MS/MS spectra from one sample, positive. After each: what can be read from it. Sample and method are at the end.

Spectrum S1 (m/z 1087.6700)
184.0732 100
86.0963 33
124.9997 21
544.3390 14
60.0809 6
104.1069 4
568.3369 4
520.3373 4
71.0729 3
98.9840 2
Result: Ion formula probably C56H101N2O14P2+. A better scan would help confirm this. (p = 0.83). Observed at 7.2 min.
Peaks: 184.0732: C5H15NO4P+; 124.9997: C2H6O4P+; 104.1069: C5H14NO+; 86.0963: C5H12N+; 60.0809: C3H10N+

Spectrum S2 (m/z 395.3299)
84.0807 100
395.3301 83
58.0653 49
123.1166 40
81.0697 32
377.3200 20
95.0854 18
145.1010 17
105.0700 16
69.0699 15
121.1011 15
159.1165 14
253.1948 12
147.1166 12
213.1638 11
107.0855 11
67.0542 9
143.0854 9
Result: Neutral losses: H2O to 377.3200. Fragments with one fitting formula: 159.1165 C12H15+, 147.1166 C11H15+, 145.1010 C11H13+, 143.0854 C11H11+, 123.1166 C9H15+, 121.1011 C9H13+, 107.0855 C8H11+, 105.0700 C8H9+, 95.0854 C7H11+, 84.0807 C5H10N+, 81.0697 C6H9+, 69.0699 C5H9+, 67.0542 C5H7+, 58.0653 C3H8N+. No confident formula. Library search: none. Observed at 7.1 min.

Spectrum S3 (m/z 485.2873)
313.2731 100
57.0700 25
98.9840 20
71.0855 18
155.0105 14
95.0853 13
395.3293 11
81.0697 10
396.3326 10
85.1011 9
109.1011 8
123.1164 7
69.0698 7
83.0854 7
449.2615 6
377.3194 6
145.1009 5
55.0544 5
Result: Tentatively the lipid LPG 16:0 (C22H45O9P, [M+H]+). (p = 0.66). Observed at 7.1 min.
Peaks: 313.2731: C19H37O3+; 155.0105: C3H8O5P+; 145.1009: C11H13+; 123.1164: C9H15+; 109.1011: C8H13+; 98.9840: H4O4P+; 95.0853: C7H11+; 85.1011: C6H13+; 83.0854: C6H11+; 81.0697: C6H9+; 71.0855: C5H11+; 69.0698: C5H9+; 57.0700: C4H9+; 55.0544: C4H7+

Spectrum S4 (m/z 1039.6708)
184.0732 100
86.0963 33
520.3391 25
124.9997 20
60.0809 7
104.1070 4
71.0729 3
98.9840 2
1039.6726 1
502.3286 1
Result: Ion formula probably C52H101N2O14P2+. Likely class: Glycerophospholipids. (p = 0.78). Observed at 7.2 min.
Peaks: 1039.6726: precursor; 184.0732: C5H15NO4P+; 124.9997: C2H6O4P+; 86.0963: C5H12N+; 60.0809: C3H10N+

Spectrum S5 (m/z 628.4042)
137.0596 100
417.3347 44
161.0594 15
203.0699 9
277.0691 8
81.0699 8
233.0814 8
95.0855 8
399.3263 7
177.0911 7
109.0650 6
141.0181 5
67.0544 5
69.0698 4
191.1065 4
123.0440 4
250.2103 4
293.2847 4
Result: Ion formula probably C33H58NO10+. (p = 0.69). Observed at 7.2 min.
Peaks: 417.3347: C27H45O3+; 399.3263: C27H43O2+; 233.0814: C13H13O4+; 203.0699: C12H11O3+; 191.1065: C12H15O2+; 177.0911: C11H13O2+; 161.0594: C10H9O2+; 141.0181: C6H5O4+; 137.0596: C8H9O2+; 123.0440: C7H7O2+; 109.0650: C7H9O+; 95.0855: C7H11+; 81.0699: C6H9+; 69.0698: C5H9+; 67.0544: C5H7+

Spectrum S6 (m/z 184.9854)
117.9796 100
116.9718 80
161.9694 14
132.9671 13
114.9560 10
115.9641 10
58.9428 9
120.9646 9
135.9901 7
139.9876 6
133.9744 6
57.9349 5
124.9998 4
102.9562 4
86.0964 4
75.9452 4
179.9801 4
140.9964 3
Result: Reads as inorganic or metal-containing ion. (p = 0.80). Observed at 7.2 min.

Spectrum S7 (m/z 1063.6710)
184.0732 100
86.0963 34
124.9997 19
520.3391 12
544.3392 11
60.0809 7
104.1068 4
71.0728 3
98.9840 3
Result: Tentatively the lipid LPC 19:3 (C27H50NO7P, [2M+H]+). Another ion of the same compound would help confirm this. (p = 0.58). Observed at 7.2 min.
Peaks: 184.0732: C5H15NO4P+; 124.9997: C2H6O4P+; 86.0963: C5H12N+; 60.0809: C3H10N+

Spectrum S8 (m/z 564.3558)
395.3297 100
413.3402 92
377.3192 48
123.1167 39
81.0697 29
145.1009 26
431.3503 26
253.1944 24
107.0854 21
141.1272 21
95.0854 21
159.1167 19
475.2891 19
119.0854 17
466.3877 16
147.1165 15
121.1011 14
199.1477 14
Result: Ion C28H54NO8S+, likely [M+NH4]+ of C28H50O8S; structure open. Likely class: Steroids and steroid derivatives. (p = 0.85). Observed at 7.1 min.
Chance of each structure for C28H50O8S [M+NH4]+: CC(CCC(C)(O)C(C)(C)OS(=O)(=O)O)C1CCC2C3C(O)CC4CC(O)CCC4(C)C3CC(O)C12C (in silico), p=0.13; something else, p=0.87
Peaks: 475.2891: C28H43O4S+; 466.3877: C28H52NO4+; 253.1944: C19H25+; 199.1477: C15H19+; 159.1167: C12H15+; 147.1165: C11H15+; 145.1009: C11H13+; 141.1272: C9H17O+; 123.1167: C9H15+; 121.1011: C9H13+; 119.0854: C9H11+; 107.0854: C8H11+; 95.0854: C7H11+; 81.0697: C6H9+

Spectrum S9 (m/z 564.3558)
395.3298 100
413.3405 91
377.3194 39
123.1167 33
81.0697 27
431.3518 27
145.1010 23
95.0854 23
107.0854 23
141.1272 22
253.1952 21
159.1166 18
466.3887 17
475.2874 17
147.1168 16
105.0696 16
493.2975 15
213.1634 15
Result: Ion C28H54NO8S+, likely [M+NH4]+ of C28H50O8S; structure open. Likely class: Steroids and steroid derivatives. (p = 0.85). Observed at 7.2 min.
Chance of each structure for C28H50O8S [M+NH4]+: CC(CCC(C)(O)C(C)(C)OS(=O)(=O)O)C1CCC2C3C(O)CC4CC(O)CCC4(C)C3CC(O)C12C (in silico), p=0.13; something else, p=0.87
Peaks: 493.2975: C28H45O5S+; 475.2874: C28H43O4S+; 466.3887: C28H52NO4+; 253.1952: C19H25+; 213.1634: C16H21+; 159.1166: C12H15+; 147.1168: C11H15+; 145.1010: C11H13+; 141.1272: C9H17O+; 123.1167: C9H15+; 107.0854: C8H11+; 105.0696: C8H9+; 95.0854: C7H11+; 81.0697: C6H9+

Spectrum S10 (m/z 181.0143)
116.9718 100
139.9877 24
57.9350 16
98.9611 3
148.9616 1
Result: Reads as inorganic or metal-containing ion. (p = 0.80). Observed at 7.1 min.

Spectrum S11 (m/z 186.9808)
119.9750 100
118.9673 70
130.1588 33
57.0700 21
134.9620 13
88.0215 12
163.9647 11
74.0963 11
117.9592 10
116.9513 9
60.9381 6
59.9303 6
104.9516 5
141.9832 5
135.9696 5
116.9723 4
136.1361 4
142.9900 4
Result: Reads as inorganic or metal-containing ion. (p = 0.80). Observed at 7.2 min.

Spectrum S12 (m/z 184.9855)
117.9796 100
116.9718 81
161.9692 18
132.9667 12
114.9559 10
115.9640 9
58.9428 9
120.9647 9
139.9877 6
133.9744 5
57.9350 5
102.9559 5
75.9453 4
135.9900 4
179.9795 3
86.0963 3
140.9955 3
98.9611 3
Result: Reads as inorganic or metal-containing ion. (p = 0.80). Observed at 7.1 min.

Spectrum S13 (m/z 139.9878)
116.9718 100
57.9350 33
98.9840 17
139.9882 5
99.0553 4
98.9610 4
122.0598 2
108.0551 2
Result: Reads as inorganic or metal-containing ion. (p = 0.80). Observed at 7.2 min.

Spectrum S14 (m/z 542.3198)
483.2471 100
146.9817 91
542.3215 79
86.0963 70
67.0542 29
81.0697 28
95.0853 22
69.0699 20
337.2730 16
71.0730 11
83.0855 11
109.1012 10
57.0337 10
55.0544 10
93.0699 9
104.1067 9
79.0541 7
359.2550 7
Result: Likely the lipid LPC 18:2 (C26H50NO7P, [M+Na]+). (p = 0.85). Observed at 7.2 min.
Peaks: 542.3215: precursor; 483.2471: C23H41NaO7P+; 359.2550: C21H36NaO3+; 337.2730: C21H37O3+; 146.9817: C2H5NaO4P+; 109.1012: C8H13+; 104.1067: C5H14NO+; 95.0853: C7H11+; 93.0699: C7H9+; 86.0963: C5H12N+; 83.0855: C6H11+; 81.0697: C6H9+; 79.0541: C6H7+; 69.0699: C5H9+; 67.0542: C5H7+; 57.0337: C3H5O+; 55.0544: C4H7+

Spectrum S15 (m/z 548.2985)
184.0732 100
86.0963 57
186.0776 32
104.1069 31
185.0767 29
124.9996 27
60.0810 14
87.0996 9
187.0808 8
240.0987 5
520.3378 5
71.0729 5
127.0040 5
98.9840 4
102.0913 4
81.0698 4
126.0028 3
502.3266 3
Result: Fragments with one fitting formula: 104.1069 C5H14NO+, 86.0963 C5H12N+, 60.0810 C3H10N+. No confident formula. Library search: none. Observed at 7.2 min.

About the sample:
Sample origin: Mus musculus
MS platform: Q Exactive
Study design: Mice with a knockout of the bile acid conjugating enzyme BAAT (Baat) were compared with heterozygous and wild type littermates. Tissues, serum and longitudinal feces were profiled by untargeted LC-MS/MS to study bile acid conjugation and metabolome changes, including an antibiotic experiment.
Extract: 70% methanol
Material: gallbladder
Project: BAAT knockout mouse metabolome
Tags: Mouse, bile acid, BAAT
